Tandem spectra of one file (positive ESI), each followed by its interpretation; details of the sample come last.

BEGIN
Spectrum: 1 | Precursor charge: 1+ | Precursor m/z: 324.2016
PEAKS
picco 73.0284: 43 = C3H5O2+
picco 86.0600: 5 = C4H8NO+
picco 87.0441: 18 = C4H7O2+
picco 89.0597: 20 = C4H9O2+
picco 103.0390: 23 = C4H7O3+
picco 131.0705: 5 = C6H11O3+
picco 133.0858: 10
picco 175.0602: 3 = C7H11O5+
picco 260.0297: 4
picco 279.1437: 5 = C12H23O7+ (loss of C2H7N)
picco 283.1519: 4
picco 305.1357: 4
picco 307.1534: 10
picco 324.2020: 100 = C14H30NO7+ precursor
END
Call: Ion formula probably C14H30NO7+. This ion alone may not settle the call. Estimated probability 0.83. Elutes at 2.5 min.

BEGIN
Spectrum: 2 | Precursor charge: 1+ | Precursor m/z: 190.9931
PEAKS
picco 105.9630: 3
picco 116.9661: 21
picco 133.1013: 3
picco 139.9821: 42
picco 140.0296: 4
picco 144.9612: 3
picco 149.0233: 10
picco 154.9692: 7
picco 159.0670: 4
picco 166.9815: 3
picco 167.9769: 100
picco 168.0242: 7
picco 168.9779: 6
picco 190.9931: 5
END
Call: Reads as inorganic or metal-containing ion. Estimated probability 0.80. Elutes at 2.5 min.

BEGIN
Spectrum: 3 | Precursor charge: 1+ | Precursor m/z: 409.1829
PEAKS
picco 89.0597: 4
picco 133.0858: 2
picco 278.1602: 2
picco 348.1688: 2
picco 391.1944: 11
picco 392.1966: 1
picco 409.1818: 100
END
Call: Ion formula probably C16H34KO9+. This ion alone may not settle the call. Elutes at 2.4 min.

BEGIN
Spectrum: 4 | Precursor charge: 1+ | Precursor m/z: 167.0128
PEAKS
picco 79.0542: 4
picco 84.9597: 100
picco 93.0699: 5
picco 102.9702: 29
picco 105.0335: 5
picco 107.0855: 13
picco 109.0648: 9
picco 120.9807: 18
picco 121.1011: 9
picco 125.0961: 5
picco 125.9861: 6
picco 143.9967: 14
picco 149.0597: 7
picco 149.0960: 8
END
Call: Reads as inorganic or metal-containing ion. Estimated probability 0.80. Elutes at 2.8 min.

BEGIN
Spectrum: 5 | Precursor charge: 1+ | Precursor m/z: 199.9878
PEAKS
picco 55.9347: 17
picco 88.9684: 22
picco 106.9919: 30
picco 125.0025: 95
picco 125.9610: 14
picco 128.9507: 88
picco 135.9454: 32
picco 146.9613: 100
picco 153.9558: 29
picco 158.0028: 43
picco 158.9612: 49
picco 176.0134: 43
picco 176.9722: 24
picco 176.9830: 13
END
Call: Probably not a sample metabolite as such: iron adduct ion, FeC5H8N2O3+. Estimated probability 0.95. Elutes at 2.4 min.

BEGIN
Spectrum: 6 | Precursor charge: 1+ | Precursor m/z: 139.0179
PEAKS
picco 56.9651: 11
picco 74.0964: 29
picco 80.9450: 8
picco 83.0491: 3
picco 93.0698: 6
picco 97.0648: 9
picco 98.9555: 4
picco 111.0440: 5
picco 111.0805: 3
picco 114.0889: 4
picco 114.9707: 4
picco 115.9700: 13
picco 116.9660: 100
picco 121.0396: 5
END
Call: Formula: undetermined. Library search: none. Elutes at 2.5 min.

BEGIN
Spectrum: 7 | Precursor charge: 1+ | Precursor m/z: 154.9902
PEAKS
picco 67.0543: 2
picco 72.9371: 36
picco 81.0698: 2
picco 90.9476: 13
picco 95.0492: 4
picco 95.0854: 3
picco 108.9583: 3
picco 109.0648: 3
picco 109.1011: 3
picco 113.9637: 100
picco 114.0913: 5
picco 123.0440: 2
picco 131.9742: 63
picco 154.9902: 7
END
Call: Reads as inorganic or metal-containing ion. Estimated probability 0.80. Elutes at 2.6 min.

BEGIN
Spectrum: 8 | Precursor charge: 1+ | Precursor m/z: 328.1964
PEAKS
picco 73.0284: 60 = C3H5O2+
picco 87.0440: 2
picco 89.0596: 100 = C4H9O2+ from *CCOCCO
picco 90.0630: 3
picco 117.0549: 2
picco 133.0859: 59
picco 134.0891: 2
picco 177.1120: 18
picco 195.1228: 4 = C8H19O5+
picco 205.1071: 6
picco 239.1486: 3
picco 283.1749: 62 = C12H27O7+ (loss of CH3NO)
picco 284.1785: 6
picco 311.1698: 16 = C13H27O8+ (loss of NH3)
END
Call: [M+NH4]+ of C13H26O8, probably O=COCCOCCOCCOCCOCCOCCO. Class: Carboxylic acids and derivatives. Estimated probability 0.75. Elutes at 2.7 min.
Chance of each structure for C13H26O8 [M+NH4]+: O=COCCOCCOCCOCCOCCOCCO: 0.75 | not listed: 0.25

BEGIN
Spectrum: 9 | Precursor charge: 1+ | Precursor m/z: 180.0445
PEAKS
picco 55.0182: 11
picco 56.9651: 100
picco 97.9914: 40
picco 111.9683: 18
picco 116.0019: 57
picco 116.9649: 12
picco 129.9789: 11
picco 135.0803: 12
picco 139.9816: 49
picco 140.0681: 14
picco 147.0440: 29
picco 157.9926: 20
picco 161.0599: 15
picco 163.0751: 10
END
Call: Low-mass fragments fit 55.0182 C3H3O+. Formula: undetermined. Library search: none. Elutes at 2.7 min.

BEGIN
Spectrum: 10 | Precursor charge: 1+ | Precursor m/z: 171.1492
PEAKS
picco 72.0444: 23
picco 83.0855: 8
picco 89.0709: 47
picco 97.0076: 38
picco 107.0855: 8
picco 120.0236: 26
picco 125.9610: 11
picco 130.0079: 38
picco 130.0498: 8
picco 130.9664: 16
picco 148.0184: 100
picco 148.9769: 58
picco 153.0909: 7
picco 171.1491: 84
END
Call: Composition C9H19N2O+; not identified further. A better scan would help confirm this. Much of the strong signal is not assigned to this ion. Elutes at 2.7 min.

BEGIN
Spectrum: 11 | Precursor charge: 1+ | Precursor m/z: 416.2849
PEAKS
picco 87.0440: 5 = C4H7O2+
picco 89.0596: 100 = C4H9O2+
picco 90.0629: 2
picco 103.0388: 7 = C4H7O3+
picco 133.0858: 84
picco 134.0892: 3
picco 177.1120: 35
picco 178.1155: 2
picco 221.1382: 7 = C10H21O5+
picco 283.1745: 5 = C12H27O7+
picco 327.2003: 5 = C14H31O8+ (loss of C4H11NO)
picco 371.2271: 80 = C16H35O9+ (loss of C2H7N)
picco 372.2309: 8
picco 416.2850: 27 = C18H42NO9+ precursor
END
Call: C18H42NO9+; most likely C18H38O9 as [M+NH4]+. No structure assigned. Estimated probability 0.84. Elutes at 2.7 min.
Chance of each structure for C18H38O9 [M+NH4]+: 3,6,9,12,15,18,21,24-octaoxahexacosan-1-ol, CCOCCOCCOCCOCCOCCOCCOCCOCCO: 0.41 | not listed: 0.59

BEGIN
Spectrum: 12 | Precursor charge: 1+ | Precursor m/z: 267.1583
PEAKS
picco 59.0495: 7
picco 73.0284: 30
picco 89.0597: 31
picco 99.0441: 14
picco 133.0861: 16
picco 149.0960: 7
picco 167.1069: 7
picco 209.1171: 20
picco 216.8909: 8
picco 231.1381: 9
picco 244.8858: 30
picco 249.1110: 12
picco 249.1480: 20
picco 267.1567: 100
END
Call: Precursor loses H2O to 249.1480, 2 H2O to 231.1381. Low-mass fragments fit 167.1069 C10H15O2+, 149.0960 C10H13O+, 99.0441 C5H7O2+, 89.0597 C4H9O2+, 73.0284 C3H5O2+, 59.0495 C3H7O+. Formula: undetermined. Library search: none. Elutes at 2.4 min.

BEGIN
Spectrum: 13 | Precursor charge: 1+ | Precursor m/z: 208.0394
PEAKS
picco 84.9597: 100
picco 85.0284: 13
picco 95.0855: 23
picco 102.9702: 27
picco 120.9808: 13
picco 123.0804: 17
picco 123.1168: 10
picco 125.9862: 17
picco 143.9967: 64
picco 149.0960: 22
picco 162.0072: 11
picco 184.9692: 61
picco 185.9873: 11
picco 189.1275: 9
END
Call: Low-mass fragments fit 85.0284 C4H5O2+. Formula: undetermined. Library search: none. Elutes at 2.5 min.

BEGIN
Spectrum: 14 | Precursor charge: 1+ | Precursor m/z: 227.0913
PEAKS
picco 73.0284: 45 = C3H5O2+
picco 90.9766: 34
picco 100.1120: 88
picco 109.1013: 26 = C8H13+
picco 123.0803: 26 = C8H11O+
picco 140.0468: 35 = C7H8O3+•
picco 155.0702: 100 = C8H11O3+ (loss of C3H4O2)
picco 163.9402: 36
picco 167.0702: 51 = C9H11O3+ (loss of C2H4O2)
picco 181.0494: 90 = C9H9O4+ (loss of C2H6O)
picco 181.9506: 34
picco 183.0308: 24
picco 209.0805: 48 = C11H13O4+ (loss of H2O)
picco 227.0904: 49 = C11H15O5+ precursor
END
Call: Tentatively COc1cc(C(=O)CCO)cc(OC)c1O or a related isomer (C11H14O5, [M+H]+). Estimated probability 0.51. Elutes at 2.5 min.
Chance of each structure for C11H14O5 [M+H]+: COc1cc(C(=O)CCO)cc(OC)c1O: 0.39 | 3-hydroxy-1-(3-hydroxy-4,5-dimethoxyphenyl)propan-1-one, COc1cc(C(=O)CCO)cc(O)c1OC: 0.04 | not listed: 0.57

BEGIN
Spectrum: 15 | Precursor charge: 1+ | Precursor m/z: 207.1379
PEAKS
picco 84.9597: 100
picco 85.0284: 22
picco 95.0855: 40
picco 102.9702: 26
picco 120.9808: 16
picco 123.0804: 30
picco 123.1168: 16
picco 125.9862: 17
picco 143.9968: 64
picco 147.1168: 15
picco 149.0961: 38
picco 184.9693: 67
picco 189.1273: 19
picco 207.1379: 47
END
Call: Composition C13H19O2+; not identified further. Much of the strong signal is not assigned to this ion. Elutes at 2.4 min.

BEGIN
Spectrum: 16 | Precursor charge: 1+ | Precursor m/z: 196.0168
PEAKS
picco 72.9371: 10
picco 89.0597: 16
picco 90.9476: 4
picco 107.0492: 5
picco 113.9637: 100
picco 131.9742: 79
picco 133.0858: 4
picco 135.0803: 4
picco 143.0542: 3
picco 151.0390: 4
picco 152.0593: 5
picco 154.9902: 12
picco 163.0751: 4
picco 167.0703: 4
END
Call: Probably not a sample metabolite as such: iron adduct ion, FeC6H10N3O+. Estimated probability 0.73. Elutes at 2.4 min.

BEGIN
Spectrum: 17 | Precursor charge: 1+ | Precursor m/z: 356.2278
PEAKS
picco 73.0284: 34 = C3H5O2+
picco 87.0441: 8 = C4H7O2+
picco 89.0596: 59 = C4H9O2+
picco 101.0598: 12 = C5H9O2+
picco 103.0390: 5 = C4H7O3+
picco 133.0859: 50
picco 177.1120: 21
picco 205.1069: 8
picco 239.1487: 5 = C10H23O6+
picco 283.1750: 100 = C12H27O7+ (loss of C3H7NO)
picco 284.1790: 8
picco 311.1696: 42 = C13H27O8+ (loss of C2H7N)
picco 312.1733: 4
picco 356.2275: 73 = C15H34NO8+ precursor
END
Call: Ion formula probably C15H34NO8+. Estimated probability 0.51. Elutes at 2.6 min.
Chance of each structure for C15H30O8 [M+NH4]+: CCOC(=O)CCOCCOCCOCCOCCOCCO: 0.06 | O=CCCOCCOCCOCCOCCOCCOCCO (in silico): 0.05 | OCCOCCOCCOCCOCCOCCOCC1CO1: 0.04 | not listed: 0.85

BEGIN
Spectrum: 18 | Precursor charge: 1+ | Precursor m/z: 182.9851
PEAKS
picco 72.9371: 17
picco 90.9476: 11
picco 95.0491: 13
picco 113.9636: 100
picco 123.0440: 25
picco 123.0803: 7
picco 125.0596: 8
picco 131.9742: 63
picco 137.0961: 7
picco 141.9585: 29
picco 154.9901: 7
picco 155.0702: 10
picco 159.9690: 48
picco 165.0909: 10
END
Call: Probably not a sample metabolite as such: iron adduct ion, FeC5H7N2O2+. A better scan would help confirm this. Estimated probability 0.92. Elutes at 2.5 min.

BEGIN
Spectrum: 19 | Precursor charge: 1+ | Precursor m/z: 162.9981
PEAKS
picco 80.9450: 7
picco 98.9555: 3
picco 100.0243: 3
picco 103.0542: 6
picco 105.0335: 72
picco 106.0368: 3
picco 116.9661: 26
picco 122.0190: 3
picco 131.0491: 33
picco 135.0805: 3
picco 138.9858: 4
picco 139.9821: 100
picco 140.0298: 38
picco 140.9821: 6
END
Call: Reads as inorganic or metal-containing ion. A better scan would help confirm this. Estimated probability 0.78. Elutes at 2.8 min.

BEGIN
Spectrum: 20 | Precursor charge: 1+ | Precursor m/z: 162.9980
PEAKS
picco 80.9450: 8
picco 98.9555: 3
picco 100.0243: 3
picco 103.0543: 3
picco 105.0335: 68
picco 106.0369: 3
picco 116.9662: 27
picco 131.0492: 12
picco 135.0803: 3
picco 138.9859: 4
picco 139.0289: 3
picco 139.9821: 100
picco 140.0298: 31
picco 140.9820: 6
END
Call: Reads as inorganic or metal-containing ion. A better scan would help confirm this. Estimated probability 0.78. Elutes at 2.4 min.

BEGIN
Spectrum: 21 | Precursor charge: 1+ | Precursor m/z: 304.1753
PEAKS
picco 69.0336: 3
picco 90.9767: 3
picco 113.0597: 100 = C6H9O2+ from *CCOC(=O)C(=C)C
picco 114.0628: 3
picco 137.0599: 2
picco 139.0389: 1
picco 253.8809: 3
END
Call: [M+NH4]+ of C14H22O6, probably C=C(C)C(=O)OCCOCCOCCOC(=O)C(=C)C. Class: Carboxylic acids and derivatives. Estimated probability 0.75. Elutes at 2.4 min.
Chance of each structure for C14H22O6 [M+NH4]+: C=C(C)C(=O)OCCOCCOCCOC(=O)C(=C)C: 0.75 | not listed: 0.25

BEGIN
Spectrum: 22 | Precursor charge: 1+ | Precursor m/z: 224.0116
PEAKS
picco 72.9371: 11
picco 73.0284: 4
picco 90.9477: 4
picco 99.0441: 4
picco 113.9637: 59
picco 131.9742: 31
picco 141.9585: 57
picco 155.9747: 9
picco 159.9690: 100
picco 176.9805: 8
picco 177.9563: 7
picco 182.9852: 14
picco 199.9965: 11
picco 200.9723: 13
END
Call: Probably not a sample metabolite as such: iron adduct ion, FeC7H10N3O2+. Estimated probability 0.86. Elutes at 2.5 min.

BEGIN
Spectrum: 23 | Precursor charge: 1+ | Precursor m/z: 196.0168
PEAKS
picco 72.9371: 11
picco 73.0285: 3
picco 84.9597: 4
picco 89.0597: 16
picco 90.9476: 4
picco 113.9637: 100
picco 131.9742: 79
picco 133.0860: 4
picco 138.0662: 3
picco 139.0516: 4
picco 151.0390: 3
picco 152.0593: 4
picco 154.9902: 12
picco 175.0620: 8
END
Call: Probably not a sample metabolite as such: iron adduct ion, FeC6H10N3O+. Estimated probability 0.73. Elutes at 2.6 min.

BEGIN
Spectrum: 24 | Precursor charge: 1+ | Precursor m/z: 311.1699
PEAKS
picco 73.0284: 79 = C3H5O2+
picco 87.0441: 3
picco 89.0596: 100 = C4H9O2+
picco 90.0629: 2
picco 99.0440: 2
picco 107.0702: 4 = C4H11O3+
picco 133.0858: 49
picco 134.0891: 2
picco 177.1120: 12
picco 195.1230: 3
picco 211.0752: 23
picco 239.1492: 3
picco 253.0852: 5
picco 283.1750: 15 = C12H27O7+ (loss of CO)
END
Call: [M+H]+ of C13H26O8; best candidate, uncertain: O=COCCOCCOCCOCCOCCOCCO. Class: Carboxylic acids and derivatives. Estimated probability 0.70. Elutes at 2.4 min.
Chance of each structure for C13H26O8 [M+H]+: O=COCCOCCOCCOCCOCCOCCO: 0.70 | O=C(O)CCOCCOCCOCCOCCOCCO: 0.03 | not listed: 0.27

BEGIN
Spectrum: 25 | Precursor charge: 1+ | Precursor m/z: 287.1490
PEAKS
picco 69.0336: 6 = C4H5O+
picco 85.0397: 2
picco 99.0439: 2
picco 107.0491: 7 = C7H7O+
picco 113.0597: 100 = C6H9O2+
picco 114.0631: 4
picco 135.0804: 3
picco 163.0753: 16
picco 167.0703: 28 = C9H11O3+
picco 172.0603: 9
picco 195.1018: 13 = C11H15O3+ (loss of C3H8O3)
picco 211.0968: 2
picco 213.1120: 16 = C11H17O4+ (loss of C3H6O2)
picco 287.1476: 7 = C14H23O6+ precursor
END
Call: [M+H]+ of C14H22O6; best candidate, uncertain: C=C(C)C(=O)OCCOCCOCCOC(=O)C(=C)C. Estimated probability 0.53. Elutes at 2.6 min.
Chance of each structure for C14H22O6 [M+H]+: C=C(C)C(=O)OCCOCCOCCOC(=O)C(=C)C: 0.53 | 8-[2-(2-methylprop-2-enoyloxy)ethoxy]-8-oxooctanoic acid, C=C(C)C(=O)OCCOC(=O)CCCCCCC(=O)O: 0.03 | not listed: 0.44

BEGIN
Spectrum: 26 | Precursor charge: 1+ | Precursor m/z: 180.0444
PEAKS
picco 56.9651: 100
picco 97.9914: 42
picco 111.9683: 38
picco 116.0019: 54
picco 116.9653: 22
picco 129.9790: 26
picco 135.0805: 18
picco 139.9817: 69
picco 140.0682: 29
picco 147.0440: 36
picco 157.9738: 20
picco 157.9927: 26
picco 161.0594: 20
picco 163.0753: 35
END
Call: Formula: undetermined. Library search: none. Elutes at 2.4 min.

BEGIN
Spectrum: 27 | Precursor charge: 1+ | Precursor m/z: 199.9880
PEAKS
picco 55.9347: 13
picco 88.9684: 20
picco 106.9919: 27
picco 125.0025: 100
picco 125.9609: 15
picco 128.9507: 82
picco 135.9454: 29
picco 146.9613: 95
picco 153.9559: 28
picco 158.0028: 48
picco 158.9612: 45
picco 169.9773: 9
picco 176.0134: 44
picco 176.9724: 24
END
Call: Probably not a sample metabolite as such: iron adduct ion, FeC5H8N2O3+. Estimated probability 0.95. Elutes at 2.6 min.

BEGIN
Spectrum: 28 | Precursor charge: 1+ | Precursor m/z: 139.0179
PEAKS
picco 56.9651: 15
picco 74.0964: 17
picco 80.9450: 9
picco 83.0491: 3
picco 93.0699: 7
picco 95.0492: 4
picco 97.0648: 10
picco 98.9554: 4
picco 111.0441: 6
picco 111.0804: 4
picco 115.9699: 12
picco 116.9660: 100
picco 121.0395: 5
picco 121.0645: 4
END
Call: Formula: undetermined. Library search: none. Elutes at 2.7 min.

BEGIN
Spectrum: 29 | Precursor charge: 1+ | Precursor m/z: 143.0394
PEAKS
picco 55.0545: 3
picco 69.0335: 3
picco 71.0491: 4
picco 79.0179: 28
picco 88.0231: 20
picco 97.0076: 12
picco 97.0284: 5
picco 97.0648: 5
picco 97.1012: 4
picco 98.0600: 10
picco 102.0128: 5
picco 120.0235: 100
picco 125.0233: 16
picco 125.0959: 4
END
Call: Low-mass fragments fit 98.0600 C5H8NO+. Formula: undetermined. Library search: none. Elutes at 2.5 min.

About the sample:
Source given for the study: built environment
Instrument: Q Exactive
Preparation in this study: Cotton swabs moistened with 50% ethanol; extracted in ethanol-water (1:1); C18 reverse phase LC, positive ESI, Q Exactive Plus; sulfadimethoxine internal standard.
Method: C18 positive ESI Q Exactive Plus
Material: metal surface swab
Extract: 50% ethanol
Setting: research building
Surface location: WomensRestroom_DoorHandle
Dataset: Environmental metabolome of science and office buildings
